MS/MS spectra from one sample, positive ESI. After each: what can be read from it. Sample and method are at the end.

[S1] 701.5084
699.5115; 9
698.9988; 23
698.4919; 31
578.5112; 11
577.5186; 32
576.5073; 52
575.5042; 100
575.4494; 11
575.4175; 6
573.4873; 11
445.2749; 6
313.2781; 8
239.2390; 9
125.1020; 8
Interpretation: Tentatively CCCCCC=CCC=CCCCCCCCC(=O)OCC(COP(=O)(O)OCC)OC(=O)CCCCCCCCCCCCCCC or a related isomer (C39H73O8P, [M+H]+). Likely class: Glycerophospholipids. Observed at 12.7 min.
Chance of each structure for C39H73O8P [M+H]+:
1-palmitoyl-2-linoleoyl-glycero-3-phosphoethanol, CCCCCC=CCC=CCCCCCCCC(=O)OC(COC(=O)CCCCCCCCCCCCCCC)COP(=O)(O)OCC 30%
CCCCCC=CCC=CCCCCCCCC(=O)OCC(COP(=O)(O)OCC)OC(=O)CCCCCCCCCCCCCCC 14%
CCCCCCCC=CCCCCCCCC(=O)OCC(COP(=O)(O)OCC)OC(=O)CCCCCCCC=CCCCCCCC 4%
something else 52%

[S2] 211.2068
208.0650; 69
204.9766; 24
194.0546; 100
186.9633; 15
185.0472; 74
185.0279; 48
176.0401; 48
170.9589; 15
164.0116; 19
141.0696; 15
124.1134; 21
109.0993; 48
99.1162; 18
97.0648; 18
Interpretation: Fragments with one fitting formula: 99.1162 C7H15+. Observed at 9.0 min.

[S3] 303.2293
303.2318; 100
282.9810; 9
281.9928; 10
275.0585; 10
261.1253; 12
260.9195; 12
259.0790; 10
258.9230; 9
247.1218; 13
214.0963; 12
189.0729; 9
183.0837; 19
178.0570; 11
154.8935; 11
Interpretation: Ion formula C18H32NaO2+; adduct and structure open. This ion alone may not settle the call. Much of the strong signal is not assigned to this ion. Observed at 9.6 min.

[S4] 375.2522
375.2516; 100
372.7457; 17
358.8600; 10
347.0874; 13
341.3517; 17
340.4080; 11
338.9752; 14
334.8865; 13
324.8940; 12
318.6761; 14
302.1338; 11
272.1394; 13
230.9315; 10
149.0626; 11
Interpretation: Tentative composition C21H36NaO4+. This ion alone may not settle the call. Much of the strong signal is not assigned to this ion. Observed at 8.3 min.

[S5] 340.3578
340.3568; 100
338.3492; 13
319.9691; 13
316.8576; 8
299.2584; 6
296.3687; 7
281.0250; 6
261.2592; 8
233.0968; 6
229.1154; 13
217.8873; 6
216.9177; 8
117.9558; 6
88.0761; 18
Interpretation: Precursor loses CO2 to 296.3687. Fragments with one fitting formula: 88.0761 C4H10NO+. Observed at 11.8 min.

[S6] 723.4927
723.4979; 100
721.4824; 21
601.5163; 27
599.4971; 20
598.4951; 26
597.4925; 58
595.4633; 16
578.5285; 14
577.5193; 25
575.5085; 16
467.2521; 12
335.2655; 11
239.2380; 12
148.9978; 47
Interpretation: Tentative composition C41H72O8P+. This spectrum alone may not be enough to confirm it. Observed at 12.7 min.

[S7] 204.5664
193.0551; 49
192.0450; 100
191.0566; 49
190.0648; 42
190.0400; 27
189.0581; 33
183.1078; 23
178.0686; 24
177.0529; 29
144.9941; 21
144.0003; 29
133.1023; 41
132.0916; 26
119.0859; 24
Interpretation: Unknown. Observed at 8.6 min.

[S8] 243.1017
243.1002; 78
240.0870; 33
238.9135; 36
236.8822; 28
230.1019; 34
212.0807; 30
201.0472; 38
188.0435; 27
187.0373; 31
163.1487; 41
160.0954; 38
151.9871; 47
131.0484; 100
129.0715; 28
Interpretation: Tentative composition C15H15O3+. Observed at 12.8 min.

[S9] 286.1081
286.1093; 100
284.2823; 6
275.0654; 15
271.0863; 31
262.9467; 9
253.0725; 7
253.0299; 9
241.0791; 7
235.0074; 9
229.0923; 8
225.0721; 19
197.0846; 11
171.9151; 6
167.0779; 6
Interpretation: Ion C16H16NO4+, likely [M+H]+ of C16H15NO4; structure open. Observed at 4.9 min.

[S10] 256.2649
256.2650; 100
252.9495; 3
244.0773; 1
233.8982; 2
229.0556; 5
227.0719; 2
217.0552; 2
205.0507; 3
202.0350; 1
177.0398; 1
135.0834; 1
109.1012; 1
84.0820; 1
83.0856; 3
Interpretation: Tentative composition C16H34NO+. This scan alone may not settle the call. Observed at 10.6 min.

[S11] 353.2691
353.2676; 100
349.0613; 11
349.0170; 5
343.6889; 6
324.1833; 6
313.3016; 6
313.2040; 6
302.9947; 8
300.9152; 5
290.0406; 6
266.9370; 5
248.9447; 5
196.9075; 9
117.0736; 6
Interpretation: Tentative composition C19H38NaO4+. This ion alone may not settle the call. Observed at 9.3 min.

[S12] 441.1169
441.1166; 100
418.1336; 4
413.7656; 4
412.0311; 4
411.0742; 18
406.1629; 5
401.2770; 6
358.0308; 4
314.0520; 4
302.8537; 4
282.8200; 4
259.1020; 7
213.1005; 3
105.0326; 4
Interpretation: Ion formula C21H22NaO9+; adduct and structure open. This scan alone may not settle the call. Observed at 5.6 min.

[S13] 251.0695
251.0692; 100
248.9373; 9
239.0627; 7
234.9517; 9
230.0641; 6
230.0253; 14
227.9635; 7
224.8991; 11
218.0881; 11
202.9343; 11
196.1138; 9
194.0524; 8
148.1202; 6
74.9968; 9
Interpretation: Tentative composition C14H12NaO3+. This ion alone may not settle the call. Observed at 5.8 min.

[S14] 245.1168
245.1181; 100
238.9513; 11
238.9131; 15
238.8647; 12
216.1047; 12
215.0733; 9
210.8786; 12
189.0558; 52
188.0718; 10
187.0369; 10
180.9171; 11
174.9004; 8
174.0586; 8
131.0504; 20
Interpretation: Tentatively Osthole, COc1ccc2ccc(=O)oc2c1CC=C(C)C or a related isomer (C15H16O3, [M+H]+). Observed at 11.7 min.

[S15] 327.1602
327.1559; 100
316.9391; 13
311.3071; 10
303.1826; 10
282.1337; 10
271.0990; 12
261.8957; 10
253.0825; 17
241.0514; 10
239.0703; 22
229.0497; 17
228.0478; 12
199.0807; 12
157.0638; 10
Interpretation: Ion C20H23O4+, likely [M+H]+ of C20H22O4; structure open. Observed at 10.2 min.

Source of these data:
Organism or sample type: Citrus sinensis
Instrument: maXis 4G
Preparation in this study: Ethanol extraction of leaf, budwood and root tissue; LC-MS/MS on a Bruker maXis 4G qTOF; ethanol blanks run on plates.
Strain: Parson Brown scion
Extract: ethanol
Disease rating: 3
Material: Budwood
Health: Non-Survivor
Genotype: rootstock Sour Orange
Setting: orchard grove
Dataset: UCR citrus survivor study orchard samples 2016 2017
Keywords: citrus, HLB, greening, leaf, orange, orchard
